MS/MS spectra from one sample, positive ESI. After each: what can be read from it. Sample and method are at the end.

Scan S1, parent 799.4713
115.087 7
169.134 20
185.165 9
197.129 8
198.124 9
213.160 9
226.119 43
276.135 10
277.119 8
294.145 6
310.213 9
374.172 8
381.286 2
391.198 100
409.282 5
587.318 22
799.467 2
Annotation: Ion C40H63N8O9+, likely [M+H]+ of C40H62N8O9; structure open. Retention 314 s.
Fragment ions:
- m/z 799.467 precursor
- m/z 587.318 C29H43N6O7+
- m/z 310.213 C16H28N3O3+
- m/z 276.135 C14H18N3O3+
- m/z 226.119 C10H16N3O3+
- m/z 213.160 C11H21N2O2+
- m/z 198.124 C9H16N3O2+
- m/z 197.129 C10H17N2O2+
- m/z 185.165 C10H21N2O+
- m/z 169.134 C9H17N2O+
- m/z 115.087 C5H11N2O+

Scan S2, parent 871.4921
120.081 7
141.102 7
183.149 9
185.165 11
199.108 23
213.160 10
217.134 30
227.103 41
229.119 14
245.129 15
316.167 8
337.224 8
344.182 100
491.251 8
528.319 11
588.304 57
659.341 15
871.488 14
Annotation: Ion C43H67N8O11+, likely [M+H]+ of C43H66N8O11; structure open. Retention 314 s.
Fragment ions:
- m/z 871.488 precursor
- m/z 588.304 C29H42N5O8+
- m/z 337.224 C17H29N4O3+
- m/z 316.167 C17H22N3O3+
- m/z 245.129 C14H17N2O2+
- m/z 229.119 C10H17N2O4+
- m/z 227.103 C10H15N2O4+
- m/z 217.134 C13H17N2O+
- m/z 213.160 C11H21N2O2+
- m/z 199.108 C9H15N2O3+
- m/z 185.165 C10H21N2O+
- m/z 183.149 C10H19N2O+
- m/z 141.102 C7H13N2O+
- m/z 120.081 C8H10N+

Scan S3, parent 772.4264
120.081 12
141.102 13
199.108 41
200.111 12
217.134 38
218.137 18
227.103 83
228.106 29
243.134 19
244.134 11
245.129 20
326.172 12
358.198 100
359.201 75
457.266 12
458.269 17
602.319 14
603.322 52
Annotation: Ion C38H58N7O10+, likely [M+H]+ of C38H57N7O10; structure open. Class: Carboxylic acids and derivatives. This scan alone may not settle the call. Retention 316 s.
Fragment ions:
- m/z 602.319 C30H44N5O8+ loss of C8H14N2O2
- m/z 457.266 C21H37N4O7+
- m/z 359.201 C25H27O2+
- m/z 245.129 C14H17N2O2+
- m/z 244.134 C15H18NO2+
- m/z 227.103 C10H15N2O4+
- m/z 217.134 C13H17N2O+
- m/z 199.108 C9H15N2O3+
- m/z 141.102 C7H13N2O+
- m/z 120.081 C8H10N+

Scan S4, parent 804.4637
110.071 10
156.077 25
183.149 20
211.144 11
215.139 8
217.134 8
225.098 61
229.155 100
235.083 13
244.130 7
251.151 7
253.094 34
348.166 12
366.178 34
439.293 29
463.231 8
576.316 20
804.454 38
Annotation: By mass alone: 156.077 C6H10N3O2+, 110.071 C5H8N3+. Retention 316 s.

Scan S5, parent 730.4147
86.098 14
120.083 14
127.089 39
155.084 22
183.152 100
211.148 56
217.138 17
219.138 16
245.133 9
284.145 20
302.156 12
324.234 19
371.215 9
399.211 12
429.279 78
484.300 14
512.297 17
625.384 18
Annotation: Ion C36H56N7O9+, likely [M+H]+ of C36H55N7O9; structure open. Class: Polypeptides. Retention 317 s.
Fragment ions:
- m/z 399.211 C31H27+
- m/z 324.234 C11H30N7O4+
- m/z 284.145 C9H22N3O7+
- m/z 245.133 C19H17+
- m/z 219.138 C14H19O2+
- m/z 211.148 C16H19+

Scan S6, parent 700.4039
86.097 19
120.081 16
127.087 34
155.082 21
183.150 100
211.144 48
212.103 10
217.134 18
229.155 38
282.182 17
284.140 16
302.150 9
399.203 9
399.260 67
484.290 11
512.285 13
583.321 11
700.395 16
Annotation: Ion formula probably C35H54N7O8+. Retention 319 s.
Fragment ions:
- m/z 700.395 precursor
- m/z 399.260 C19H35N4O5+
- m/z 302.150 C16H20N3O3+
- m/z 284.140 C16H18N3O2+
- m/z 282.182 C14H24N3O3+
- m/z 229.155 C11H21N2O3+
- m/z 217.134 C13H17N2O+
- m/z 212.103 C9H14N3O3+
- m/z 211.144 C11H19N2O2+
- m/z 183.150 C10H19N2O+
- m/z 155.082 C7H11N2O2+
- m/z 127.087 C6H11N2O+
- m/z 120.081 C8H10N+
- m/z 86.097 C5H12N+

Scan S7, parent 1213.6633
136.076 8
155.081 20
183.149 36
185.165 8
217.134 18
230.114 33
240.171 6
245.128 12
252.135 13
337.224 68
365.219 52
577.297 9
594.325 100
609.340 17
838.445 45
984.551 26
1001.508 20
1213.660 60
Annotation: Ion formula C61H89N12O14+; adduct and structure open. Retention 320 s.
Fragment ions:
- m/z 1213.660 precursor
- m/z 252.135 C12H18N3O3+
- m/z 245.128 C14H17N2O2+
- m/z 240.171 C12H22N3O2+
- m/z 230.114 C9H16N3O4+
- m/z 217.134 C13H17N2O+
- m/z 185.165 C10H21N2O+
- m/z 183.149 C10H19N2O+
- m/z 155.081 C7H11N2O2+
- m/z 136.076 C8H10NO+

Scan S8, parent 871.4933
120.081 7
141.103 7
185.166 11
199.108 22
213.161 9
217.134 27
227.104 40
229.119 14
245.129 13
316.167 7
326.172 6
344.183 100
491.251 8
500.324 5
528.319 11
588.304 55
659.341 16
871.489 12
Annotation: Ion C43H67N8O11+, likely [M+H]+ of C43H66N8O11; structure open. Retention 320 s.
Fragment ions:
- m/z 871.489 precursor
- m/z 588.304 C29H42N5O8+
- m/z 245.129 C14H17N2O2+
- m/z 217.134 C13H17N2O+
- m/z 213.161 C11H21N2O2+
- m/z 199.108 C9H15N2O3+
- m/z 185.166 C10H21N2O+
- m/z 141.103 C7H13N2O+
- m/z 120.081 C8H10N+

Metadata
Organism: Escherichia coli
Acquired on: Orbitrap ID-X
Extract: XAD resin
Medium: LB
Method: Orbitrap ID-X LC-MS/MS
Title: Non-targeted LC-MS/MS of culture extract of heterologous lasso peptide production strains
